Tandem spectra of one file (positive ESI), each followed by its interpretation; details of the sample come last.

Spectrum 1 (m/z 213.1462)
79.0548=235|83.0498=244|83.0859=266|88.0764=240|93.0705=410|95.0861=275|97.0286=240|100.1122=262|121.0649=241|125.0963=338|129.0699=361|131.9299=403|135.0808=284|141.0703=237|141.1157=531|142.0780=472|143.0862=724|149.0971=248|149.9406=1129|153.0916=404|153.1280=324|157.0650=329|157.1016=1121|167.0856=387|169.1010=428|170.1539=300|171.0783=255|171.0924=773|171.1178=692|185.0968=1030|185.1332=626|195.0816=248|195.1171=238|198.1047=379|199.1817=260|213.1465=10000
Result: The ion is C10H22NaO3+. Another ion of the same compound would help confirm this. Elutes at 5.8 min.

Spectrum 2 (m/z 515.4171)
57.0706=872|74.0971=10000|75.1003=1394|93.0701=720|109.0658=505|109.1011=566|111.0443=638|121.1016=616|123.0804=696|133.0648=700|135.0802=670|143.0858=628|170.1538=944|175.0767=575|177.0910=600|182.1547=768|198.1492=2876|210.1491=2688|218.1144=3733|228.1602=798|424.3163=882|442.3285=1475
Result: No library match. Formula candidates: C27H55N4O5+, score 0.28. By mass alone: 143.0858 C11H11+, 133.0648 C9H9O+, 123.0804 C8H11O+, 121.1016 C9H13+, 111.0443 C6H7O2+, 109.1011 C8H13+, 93.0701 C7H9+, 74.0971 C4H12N+. Elutes at 5.8 min.

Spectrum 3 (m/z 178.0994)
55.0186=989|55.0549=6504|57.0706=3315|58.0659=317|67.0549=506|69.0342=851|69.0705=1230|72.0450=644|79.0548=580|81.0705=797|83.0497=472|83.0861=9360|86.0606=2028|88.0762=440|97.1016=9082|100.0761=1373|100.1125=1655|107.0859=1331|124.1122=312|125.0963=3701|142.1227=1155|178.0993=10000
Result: C8H17ClNO+; most likely C8H16ClNO as [M+H]+. No structure assigned. Elutes at 5.8 min.
Ranked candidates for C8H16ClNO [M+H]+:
  8-chlorooctanamide, NC(=O)CCCCCCCCl, p=0.34
  3-chlorooctanamide, CCCCCC(Cl)CC(N)=O, p=0.06
  other, p=0.60
Fragment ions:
  m/z 178.0993 precursor
  m/z 142.1227 C8H16NO+ (loss of HCl)
  m/z 100.1125 C6H14N+ (loss of C2H3ClO)
  m/z 100.0761 C5H10NO+ (loss of C3H7Cl)
  m/z 97.1016 C7H13+ (loss of CH4ClNO)
  m/z 88.0762 C4H10NO+ (loss of C4H7Cl)
  m/z 86.0606 C4H8NO+ (loss of C4H9Cl)
  m/z 83.0861 C6H11+ (loss of C2H6ClNO)
  m/z 83.0497 C5H7O+ (loss of C3H10ClN)
  m/z 81.0705 C6H9+ (loss of C2H8ClNO)
  m/z 79.0548 C6H7+ (loss of C2H10ClNO)
  m/z 72.0450 C3H6NO+
  m/z 69.0705 C5H9+
  m/z 69.0342 C4H5O+
  m/z 67.0549 C5H7+
  m/z 57.0706 C4H9+
  m/z 55.0549 C4H7+
  m/z 55.0186 C3H3O+

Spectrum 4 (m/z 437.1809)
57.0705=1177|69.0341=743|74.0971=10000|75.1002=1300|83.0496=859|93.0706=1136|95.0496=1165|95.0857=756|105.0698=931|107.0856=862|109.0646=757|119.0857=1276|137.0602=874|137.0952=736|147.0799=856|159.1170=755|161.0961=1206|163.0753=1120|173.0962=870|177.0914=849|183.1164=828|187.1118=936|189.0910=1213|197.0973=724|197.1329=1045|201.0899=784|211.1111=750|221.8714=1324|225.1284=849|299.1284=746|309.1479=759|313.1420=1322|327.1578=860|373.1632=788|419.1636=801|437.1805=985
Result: Tentative composition C22H29O9+. A better scan would help confirm this. Some main peaks are unassigned, so the spectrum may be mixed. Elutes at 5.8 min.

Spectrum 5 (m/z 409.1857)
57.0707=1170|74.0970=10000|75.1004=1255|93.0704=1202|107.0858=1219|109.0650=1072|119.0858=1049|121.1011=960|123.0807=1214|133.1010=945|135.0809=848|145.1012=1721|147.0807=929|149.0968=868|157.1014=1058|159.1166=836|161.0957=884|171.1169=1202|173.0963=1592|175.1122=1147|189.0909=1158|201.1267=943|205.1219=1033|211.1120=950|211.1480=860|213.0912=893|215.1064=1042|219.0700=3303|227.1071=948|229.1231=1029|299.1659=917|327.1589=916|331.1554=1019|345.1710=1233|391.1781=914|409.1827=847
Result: C21H29O8+; most likely C21H28O8 as [M+H]+. No structure assigned. A better scan would help confirm this. Elutes at 6.0 min.
Fragment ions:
  m/z 409.1827 precursor
  m/z 345.1710 C20H25O5+ (loss of CH2O2 + H2O)
  m/z 331.1554 C19H23O5+ (loss of C2H6O3)
  m/z 327.1589 C20H23O4+ (loss of CH6O4)
  m/z 229.1231 C15H17O2+
  m/z 227.1071 C15H15O2+
  m/z 215.1064 C14H15O2+
  m/z 213.0912 C14H13O2+
  m/z 211.1480 C16H19+
  m/z 211.1120 C15H15O+
  m/z 205.1219 C13H17O2+
  m/z 189.0909 C12H13O2+
  m/z 175.1122 C12H15O+
  m/z 173.0963 C12H13O+
  m/z 171.1169 C13H15+
  m/z 161.0957 C11H13O+
  m/z 159.1166 C12H15+
  m/z 157.1014 C12H13+
  m/z 149.0968 C10H13O+
  m/z 147.0807 C10H11O+
  m/z 145.1012 C11H13+
  m/z 135.0809 C9H11O+
  m/z 133.1010 C10H13+
  m/z 123.0807 C8H11O+
  m/z 121.1011 C9H13+
  m/z 119.0858 C9H11+
  m/z 109.0650 C7H9O+
  m/z 107.0858 C8H11+
  m/z 93.0704 C7H9+
  m/z 57.0707 C4H9+

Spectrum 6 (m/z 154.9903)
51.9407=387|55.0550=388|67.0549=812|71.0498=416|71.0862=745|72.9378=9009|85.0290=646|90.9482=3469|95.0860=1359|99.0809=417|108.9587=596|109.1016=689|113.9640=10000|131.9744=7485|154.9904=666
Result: Likely inorganic or metal-containing ion. Elutes at 6.0 min.

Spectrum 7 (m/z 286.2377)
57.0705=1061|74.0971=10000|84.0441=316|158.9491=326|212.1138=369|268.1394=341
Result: C16H32NO3+; most likely C16H31NO3 as [M+H]+. No structure assigned. Elutes at 6.0 min.
Fragment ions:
  m/z 74.0971 C4H12N+
  m/z 57.0705 C4H9+

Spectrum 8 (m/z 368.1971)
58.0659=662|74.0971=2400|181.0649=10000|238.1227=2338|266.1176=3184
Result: Tentative composition C21H26N3O3+. Elutes at 6.1 min.
Fragment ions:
  m/z 266.1176 C17H16NO2+
  m/z 238.1227 C16H16NO+
  m/z 181.0649 C13H9O+
  m/z 74.0971 C4H12N+
  m/z 58.0659 C3H8N+

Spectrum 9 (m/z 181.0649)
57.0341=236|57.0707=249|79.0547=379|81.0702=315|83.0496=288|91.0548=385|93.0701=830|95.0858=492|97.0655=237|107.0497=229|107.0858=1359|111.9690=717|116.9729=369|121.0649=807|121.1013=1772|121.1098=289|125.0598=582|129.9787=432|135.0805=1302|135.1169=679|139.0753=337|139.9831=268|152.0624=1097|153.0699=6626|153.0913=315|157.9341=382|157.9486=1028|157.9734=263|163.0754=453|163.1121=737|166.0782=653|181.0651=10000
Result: Tentative composition C13H9O+. Elutes at 6.1 min.

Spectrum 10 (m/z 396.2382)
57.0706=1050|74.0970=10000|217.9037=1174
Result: Tentative composition C21H34NO6+. Another ion of the same compound would help confirm this. Elutes at 6.1 min.
Fragment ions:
  m/z 74.0970 C4H12N+
  m/z 57.0706 C4H9+

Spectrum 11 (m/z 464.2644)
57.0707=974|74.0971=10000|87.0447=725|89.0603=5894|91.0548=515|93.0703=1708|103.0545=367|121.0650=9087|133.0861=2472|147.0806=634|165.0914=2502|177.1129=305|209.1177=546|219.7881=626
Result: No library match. No confident formula. By mass alone: 165.0914 C10H13O2+, 133.0861 C6H13O3+, 121.0650 C8H9O+, 93.0703 C7H9+, 91.0548 C7H7+, 89.0603 C4H9O2+, 87.0447 C4H7O2+. Commonly read as 133.0861 (polyethylene glycol unit), 89.0603 (polyethylene glycol unit), though other structures fit. Elutes at 6.1 min.

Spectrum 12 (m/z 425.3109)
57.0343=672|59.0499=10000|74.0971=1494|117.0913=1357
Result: [M+H]+ of C21H44O8; a weak lead is CC(O)COCC(C)OCC(C)OCC(C)OCC(C)OCC(C)OCC(C)O or something close to it. Likely class: Organooxygen compounds. Elutes at 6.2 min.
Ranked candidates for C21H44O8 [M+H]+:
  PPG (7), CC(O)COC(C)COC(C)COC(C)COC(C)COC(C)COC(C)CO, p=0.30
  CC(O)COCC(C)OCC(C)OCC(C)OCC(C)OCC(C)OCC(C)O, p=0.04
  other, p=0.66
Fragment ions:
  m/z 117.0913 C6H13O2+
  m/z 59.0499 C3H7O+
  m/z 57.0343 C3H5O+

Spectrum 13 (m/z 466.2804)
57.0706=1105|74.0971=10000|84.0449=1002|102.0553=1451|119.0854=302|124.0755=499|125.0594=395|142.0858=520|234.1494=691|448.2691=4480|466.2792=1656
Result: Tentative composition C25H40NO7+. Elutes at 6.2 min.
Fragment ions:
  m/z 466.2792 precursor
  m/z 448.2691 C25H38NO6+ (loss of H2O)
  m/z 234.1494 C14H20NO2+
  m/z 142.0858 C7H12NO2+
  m/z 124.0755 C7H10NO+
  m/z 102.0553 C4H8NO2+
  m/z 84.0449 C4H6NO+
  m/z 74.0971 C4H12N+
  m/z 57.0706 C4H9+

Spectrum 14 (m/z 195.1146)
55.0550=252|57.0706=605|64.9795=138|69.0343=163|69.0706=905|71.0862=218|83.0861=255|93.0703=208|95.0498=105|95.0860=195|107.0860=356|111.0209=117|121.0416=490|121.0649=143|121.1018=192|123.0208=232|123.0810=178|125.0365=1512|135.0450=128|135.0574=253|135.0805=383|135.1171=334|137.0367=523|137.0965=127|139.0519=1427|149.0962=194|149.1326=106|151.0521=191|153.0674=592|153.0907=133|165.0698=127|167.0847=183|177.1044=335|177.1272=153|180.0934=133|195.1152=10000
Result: [M+H]+ of C8H19O3P; a weak lead is Octylphosphonic acid, CCCCCCCCP(=O)(O)O or something close to it. Likely class: Organic phosphonic acids and derivatives. Elutes at 6.3 min.
Ranked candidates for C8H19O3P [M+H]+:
  Octylphosphonic acid, CCCCCCCCP(=O)(O)O, p=0.28
  other, p=0.72
Fragment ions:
  m/z 195.1152 precursor
  m/z 153.0674 C5H14O3P+ (loss of C3H6)
  m/z 151.0521 C5H12O3P+ (loss of C3H8)
  m/z 139.0519 C4H12O3P+ (loss of C4H8)
  m/z 137.0367 C4H10O3P+ (loss of C4H10)
  m/z 125.0365 C3H10O3P+ (loss of C5H10)
  m/z 123.0208 C3H8O3P+ (loss of C5H12)
  m/z 111.0209 C2H8O3P+ (loss of C6H12)
  m/z 107.0860 C8H11+ (loss of H9O3P)
  m/z 95.0860 C7H11+
  m/z 93.0703 C7H9+
  m/z 83.0861 C6H11+
  m/z 71.0862 C5H11+
  m/z 69.0706 C5H9+
  m/z 57.0706 C4H9+
  m/z 55.0550 C4H7+

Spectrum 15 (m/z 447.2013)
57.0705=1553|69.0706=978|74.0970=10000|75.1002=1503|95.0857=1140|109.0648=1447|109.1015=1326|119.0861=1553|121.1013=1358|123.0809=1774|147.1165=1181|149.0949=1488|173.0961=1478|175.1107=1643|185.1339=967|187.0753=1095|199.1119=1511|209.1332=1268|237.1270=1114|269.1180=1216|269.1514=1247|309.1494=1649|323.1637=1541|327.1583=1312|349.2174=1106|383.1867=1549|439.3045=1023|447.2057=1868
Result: Tentative composition C24H31O8+. A better scan would help confirm this. Elutes at 6.3 min.
Fragment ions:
  m/z 447.2057 precursor
  m/z 383.1867 C23H27O5+ (loss of CH2O2 + H2O)
  m/z 309.1494 C20H21O3+
  m/z 269.1180 C17H17O3+
  m/z 237.1270 C17H17O+
  m/z 209.1332 C16H17+
  m/z 199.1119 C14H15O+
  m/z 187.0753 C12H11O2+
  m/z 173.0961 C12H13O+
  m/z 147.1165 C11H15+
  m/z 123.0809 C8H11O+
  m/z 121.1013 C9H13+
  m/z 119.0861 C9H11+
  m/z 109.1015 C8H13+
  m/z 109.0648 C7H9O+
  m/z 95.0857 C7H11+
  m/z 69.0706 C5H9+
  m/z 57.0705 C4H9+

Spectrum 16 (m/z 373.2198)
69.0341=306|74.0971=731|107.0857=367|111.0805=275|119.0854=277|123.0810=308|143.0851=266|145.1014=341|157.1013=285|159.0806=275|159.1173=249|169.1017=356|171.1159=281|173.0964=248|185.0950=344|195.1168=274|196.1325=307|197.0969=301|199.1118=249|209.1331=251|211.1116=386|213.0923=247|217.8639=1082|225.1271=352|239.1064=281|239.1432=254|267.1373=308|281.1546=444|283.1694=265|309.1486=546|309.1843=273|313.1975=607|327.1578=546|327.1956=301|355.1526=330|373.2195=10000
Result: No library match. No confident formula. By mass alone: 169.1017 C13H13+, 159.1173 C12H15+, 159.0806 C11H11O+, 157.1013 C12H13+, 145.1014 C11H13+, 123.0810 C8H11O+, 119.0854 C9H11+, 111.0805 C7H11O+, 107.0857 C8H11+, 74.0971 C4H12N+, 69.0341 C4H5O+. Elutes at 6.4 min.

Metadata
Source given for the study: environmental samples
Instrument: Q Exactive
Study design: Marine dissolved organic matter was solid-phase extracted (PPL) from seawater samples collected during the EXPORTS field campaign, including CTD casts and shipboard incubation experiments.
This injection: material: seawater dissolved organic matter (PPL extract); setting: shipboard incubation experiment; method: LC-MS/MS positive mode, Q Exactive
Study: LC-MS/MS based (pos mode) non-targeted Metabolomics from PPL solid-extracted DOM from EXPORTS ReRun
